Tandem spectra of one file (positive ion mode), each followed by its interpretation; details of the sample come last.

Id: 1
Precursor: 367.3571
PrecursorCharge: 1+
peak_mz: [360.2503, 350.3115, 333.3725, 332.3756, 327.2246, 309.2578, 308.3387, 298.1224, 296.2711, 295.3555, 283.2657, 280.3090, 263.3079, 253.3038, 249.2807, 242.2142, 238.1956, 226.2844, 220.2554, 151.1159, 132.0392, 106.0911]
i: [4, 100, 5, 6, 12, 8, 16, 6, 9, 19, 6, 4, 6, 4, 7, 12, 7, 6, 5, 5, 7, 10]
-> Best ion formula, uncertain: C24H47O2+. Some main peaks are unassigned, so the spectrum may be mixed. RT = 30.2 min

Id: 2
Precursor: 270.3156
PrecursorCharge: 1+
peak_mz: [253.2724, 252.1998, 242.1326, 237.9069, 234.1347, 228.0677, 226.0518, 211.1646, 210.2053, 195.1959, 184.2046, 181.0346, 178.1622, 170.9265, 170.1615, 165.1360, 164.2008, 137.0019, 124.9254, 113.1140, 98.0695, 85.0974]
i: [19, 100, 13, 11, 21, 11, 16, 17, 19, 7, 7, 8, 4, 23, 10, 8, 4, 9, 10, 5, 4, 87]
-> Best ion formula, uncertain: C18H40N+. Some main peaks are unassigned, so the spectrum may be mixed. RT = 31.9 min

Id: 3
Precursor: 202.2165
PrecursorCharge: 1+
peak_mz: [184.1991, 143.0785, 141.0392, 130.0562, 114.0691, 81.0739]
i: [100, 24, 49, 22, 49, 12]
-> Best ion formula, uncertain: C12H28NO+. Some main peaks are unassigned, so the spectrum may be mixed. RT = 32.5 min

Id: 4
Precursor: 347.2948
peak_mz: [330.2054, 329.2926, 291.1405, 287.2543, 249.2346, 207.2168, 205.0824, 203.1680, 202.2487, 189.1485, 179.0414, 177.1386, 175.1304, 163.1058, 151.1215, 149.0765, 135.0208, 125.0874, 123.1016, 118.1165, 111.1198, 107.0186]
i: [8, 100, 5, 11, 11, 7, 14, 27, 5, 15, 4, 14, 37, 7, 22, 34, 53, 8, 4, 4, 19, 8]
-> Composition C23H39O2+; not identified further. This scan alone may not settle the call. Some main peaks are unassigned, so the spectrum may be mixed. RT = 34.5 min

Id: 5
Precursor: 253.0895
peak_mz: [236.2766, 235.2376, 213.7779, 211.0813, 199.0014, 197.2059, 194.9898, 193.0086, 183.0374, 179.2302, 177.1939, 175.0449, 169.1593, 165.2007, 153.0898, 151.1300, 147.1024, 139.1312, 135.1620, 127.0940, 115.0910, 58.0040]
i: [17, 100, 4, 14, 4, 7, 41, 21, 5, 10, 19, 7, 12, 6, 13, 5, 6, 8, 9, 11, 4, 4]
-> Unassigned. RT = 35.8 min

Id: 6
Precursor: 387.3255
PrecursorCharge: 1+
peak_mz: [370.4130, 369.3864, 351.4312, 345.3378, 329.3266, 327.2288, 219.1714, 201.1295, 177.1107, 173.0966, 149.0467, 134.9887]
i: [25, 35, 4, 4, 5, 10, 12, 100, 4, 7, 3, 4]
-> Best ion formula, uncertain: C24H44NaO2+. This ion alone may not settle the call. Some main peaks are unassigned, so the spectrum may be mixed. RT = 37.1 min

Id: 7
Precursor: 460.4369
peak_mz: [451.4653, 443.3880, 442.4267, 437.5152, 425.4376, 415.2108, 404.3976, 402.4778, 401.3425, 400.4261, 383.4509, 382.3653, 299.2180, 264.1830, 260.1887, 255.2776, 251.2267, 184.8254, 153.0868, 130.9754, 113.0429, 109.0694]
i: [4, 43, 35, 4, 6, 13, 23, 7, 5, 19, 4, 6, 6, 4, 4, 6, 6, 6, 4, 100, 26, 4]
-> Best ion formula, uncertain: C27H58NO4+. Some main peaks are unassigned, so the spectrum may be mixed. RT = 39.5 min

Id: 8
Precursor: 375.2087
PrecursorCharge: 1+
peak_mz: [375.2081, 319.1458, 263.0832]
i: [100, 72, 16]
assignment: ["precursor", "C18H24O3P+ (loss of C4H8)", "C14H16O3P+ (loss of C8H16)"]
-> Best ion formula, uncertain: C22H32O3P+. Likely class: Benzene and substituted derivatives. Confidence 0.64. RT = 39.7 min.
Possible structures for C22H31O3P [M+H]+ (probability): bis(2-tert-butyl-4-methylphenyl) hydrogen phosphite, Cc1ccc(OP(O)Oc2ccc(C)cc2C(C)(C)C)c(C(C)(C)C)c1, p=0.07; bis(4-tert-butyl-2-methylphenyl) hydrogen phosphite, Cc1cc(C(C)(C)C)ccc1OP(O)Oc1ccc(C(C)(C)C)cc1C, p=0.05; something else, p=0.88

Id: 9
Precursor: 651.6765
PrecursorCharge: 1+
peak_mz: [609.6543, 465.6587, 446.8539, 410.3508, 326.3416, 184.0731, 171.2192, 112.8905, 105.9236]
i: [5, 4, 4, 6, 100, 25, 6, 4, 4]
assignment: ["C41H85O2+ (loss of CH2N2)", null, null, null, "C21H44NO+", null, null, null, null]
-> Best ion formula, uncertain: C42H87N2O2+. Confidence 0.68. RT = 40.3 min

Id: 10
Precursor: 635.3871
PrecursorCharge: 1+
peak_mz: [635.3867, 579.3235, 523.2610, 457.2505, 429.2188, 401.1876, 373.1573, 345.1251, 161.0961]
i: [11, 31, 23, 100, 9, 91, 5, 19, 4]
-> Precursor loses C4H8 to 579.3235. Candidate ion formulas, none certain: C39H56O5P+, score 0.33. RT = 40.3 min

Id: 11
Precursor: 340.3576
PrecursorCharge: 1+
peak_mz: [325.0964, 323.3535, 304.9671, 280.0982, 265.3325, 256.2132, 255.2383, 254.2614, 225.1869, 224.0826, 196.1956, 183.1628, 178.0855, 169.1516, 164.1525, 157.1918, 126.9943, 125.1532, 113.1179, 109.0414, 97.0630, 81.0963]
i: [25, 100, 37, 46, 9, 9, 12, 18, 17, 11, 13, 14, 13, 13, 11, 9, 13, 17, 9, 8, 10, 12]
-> Best ion formula, uncertain: C22H46NO+. Some main peaks are unassigned, so the spectrum may be mixed. RT = 41.1 min

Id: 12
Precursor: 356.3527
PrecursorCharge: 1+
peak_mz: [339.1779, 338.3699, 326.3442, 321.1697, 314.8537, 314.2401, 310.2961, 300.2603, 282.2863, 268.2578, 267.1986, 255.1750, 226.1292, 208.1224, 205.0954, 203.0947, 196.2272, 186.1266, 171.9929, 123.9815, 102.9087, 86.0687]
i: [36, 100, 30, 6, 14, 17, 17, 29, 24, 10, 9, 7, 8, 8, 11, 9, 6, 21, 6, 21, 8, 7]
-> Best ion formula, uncertain: C22H46NO2+. Some main peaks are unassigned, so the spectrum may be mixed. RT = 41.2 min

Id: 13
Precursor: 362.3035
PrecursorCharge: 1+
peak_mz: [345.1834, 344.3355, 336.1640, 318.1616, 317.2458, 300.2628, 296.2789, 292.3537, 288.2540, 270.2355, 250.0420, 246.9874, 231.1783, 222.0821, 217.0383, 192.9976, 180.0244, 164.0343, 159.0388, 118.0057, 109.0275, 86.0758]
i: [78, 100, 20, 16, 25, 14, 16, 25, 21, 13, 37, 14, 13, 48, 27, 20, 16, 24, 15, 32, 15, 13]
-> Precursor loses C2H7N to 317.2458. RT = 41.2 min

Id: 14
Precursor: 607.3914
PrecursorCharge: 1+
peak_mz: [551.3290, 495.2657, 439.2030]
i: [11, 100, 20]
assignment: ["C34H48O4P+ (loss of C4H8)", "C30H40O4P+ (loss of C8H16)", "C26H32O4P+ (loss of C12H24)"]
-> C38H56O4P+; most likely C38H55O4P as [M+H]+. No structure assigned. Likely class: Organic phosphoric acids and derivatives. Confidence 0.88. RT = 45.0 min.
Possible structures for C38H55O4P [M+H]+ (probability): CC(C)(C)c1ccc(OP(=O)(Oc2ccc(C(C)(C)C)cc2C(C)(C)C)Oc2ccc(C(C)(C)C)cc2C(C)(C)C)cc1 (in silico), p=0.16; (2-tert-butylphenyl) bis(2,4-ditert-butylphenyl) phosphate, CC(C)(C)c1ccc(OP(=O)(Oc2ccccc2C(C)(C)C)Oc2ccc(C(C)(C)C)cc2C(C)(C)C)c(C(C)(C)C)c1, p=0.04; something else, p=0.80

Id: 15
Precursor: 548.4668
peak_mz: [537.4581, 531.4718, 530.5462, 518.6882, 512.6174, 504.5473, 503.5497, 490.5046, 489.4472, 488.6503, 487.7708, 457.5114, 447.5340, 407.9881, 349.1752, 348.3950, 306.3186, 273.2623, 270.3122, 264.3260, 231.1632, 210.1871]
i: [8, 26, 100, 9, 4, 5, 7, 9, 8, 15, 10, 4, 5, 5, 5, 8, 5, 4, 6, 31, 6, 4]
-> Composition C34H62NO4+; not identified further. This scan alone may not settle the call. Some main peaks are unassigned, so the spectrum may be mixed. RT = 45.6 min

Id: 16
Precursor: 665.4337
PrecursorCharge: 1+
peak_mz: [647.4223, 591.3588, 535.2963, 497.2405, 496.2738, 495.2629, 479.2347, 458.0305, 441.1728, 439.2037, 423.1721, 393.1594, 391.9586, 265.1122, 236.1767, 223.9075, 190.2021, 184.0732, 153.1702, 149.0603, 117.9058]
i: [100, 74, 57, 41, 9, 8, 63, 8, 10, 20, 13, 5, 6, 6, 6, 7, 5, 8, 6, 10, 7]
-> Precursor loses H2O to 647.4223. Candidate ion formulas, none certain: C43H57N2O4+, score 0.44. RT = 46.1 min

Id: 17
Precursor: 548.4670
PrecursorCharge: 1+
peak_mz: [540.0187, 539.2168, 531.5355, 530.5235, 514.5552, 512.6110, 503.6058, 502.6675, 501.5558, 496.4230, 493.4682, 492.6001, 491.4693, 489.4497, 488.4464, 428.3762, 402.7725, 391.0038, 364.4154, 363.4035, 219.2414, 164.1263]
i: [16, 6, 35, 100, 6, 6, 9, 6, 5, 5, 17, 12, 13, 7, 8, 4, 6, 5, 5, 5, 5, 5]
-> Best ion formula, uncertain: C34H62NO4+. This scan alone may not settle the call. Some main peaks are unassigned, so the spectrum may be mixed. RT = 47.5 min

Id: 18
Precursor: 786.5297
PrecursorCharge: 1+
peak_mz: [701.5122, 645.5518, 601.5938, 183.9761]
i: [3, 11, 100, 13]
assignment: [null, null, "C41H77O2+ (loss of CNO8P)", null]
-> Best ion formula, uncertain: C42H77NO10P+. RT = 48.0 min

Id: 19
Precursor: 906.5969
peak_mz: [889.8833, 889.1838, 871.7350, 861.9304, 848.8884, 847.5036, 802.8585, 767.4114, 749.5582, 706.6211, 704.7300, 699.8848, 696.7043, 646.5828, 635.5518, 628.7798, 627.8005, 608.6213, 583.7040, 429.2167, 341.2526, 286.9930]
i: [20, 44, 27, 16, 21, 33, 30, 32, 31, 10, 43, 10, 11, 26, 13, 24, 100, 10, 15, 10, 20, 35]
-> Best ion formula, uncertain: C47H87NO13P+. The selected precursor is its M+2 isotope peak. RT = 48.9 min

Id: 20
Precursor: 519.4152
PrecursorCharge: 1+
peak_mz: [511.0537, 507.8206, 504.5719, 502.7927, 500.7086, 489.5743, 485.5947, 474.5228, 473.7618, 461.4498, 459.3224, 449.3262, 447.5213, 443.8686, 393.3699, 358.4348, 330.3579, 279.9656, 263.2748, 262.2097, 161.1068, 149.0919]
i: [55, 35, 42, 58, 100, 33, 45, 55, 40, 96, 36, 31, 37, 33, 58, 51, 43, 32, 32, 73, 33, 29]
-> Fragments with one fitting formula: 161.1068 C10H13N2+, 149.0919 C5H13N2O3+. RT = 49.0 min

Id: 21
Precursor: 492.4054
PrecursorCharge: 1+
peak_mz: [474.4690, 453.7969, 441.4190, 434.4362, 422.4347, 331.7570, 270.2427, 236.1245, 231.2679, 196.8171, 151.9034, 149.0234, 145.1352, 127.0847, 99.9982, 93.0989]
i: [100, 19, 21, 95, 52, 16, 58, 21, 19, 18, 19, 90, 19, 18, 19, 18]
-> Best ion formula, uncertain: C30H54NO4+. This ion alone may not settle the call. RT = 49.3 min

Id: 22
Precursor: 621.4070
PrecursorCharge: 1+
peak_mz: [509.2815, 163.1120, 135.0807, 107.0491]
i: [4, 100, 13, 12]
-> Fragments with one fitting formula: 163.1120 C11H15O+, 135.0807 C9H11O+. Candidate ion formulas, none certain: C39H58O4P+, score 0.29. RT = 50.1 min

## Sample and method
Species: Homo sapiens
Instrument: LTQ Orbitrap Velos
Preparation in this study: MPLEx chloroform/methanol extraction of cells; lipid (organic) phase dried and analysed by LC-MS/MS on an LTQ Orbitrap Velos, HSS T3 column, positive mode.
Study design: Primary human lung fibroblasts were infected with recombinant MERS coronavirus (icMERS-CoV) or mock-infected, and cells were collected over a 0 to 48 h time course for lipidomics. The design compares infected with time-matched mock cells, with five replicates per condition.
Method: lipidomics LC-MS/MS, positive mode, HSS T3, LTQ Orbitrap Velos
Material: primary lung fibroblasts
Treatment: mock infection (no virus)
Time: 0 h
Dataset: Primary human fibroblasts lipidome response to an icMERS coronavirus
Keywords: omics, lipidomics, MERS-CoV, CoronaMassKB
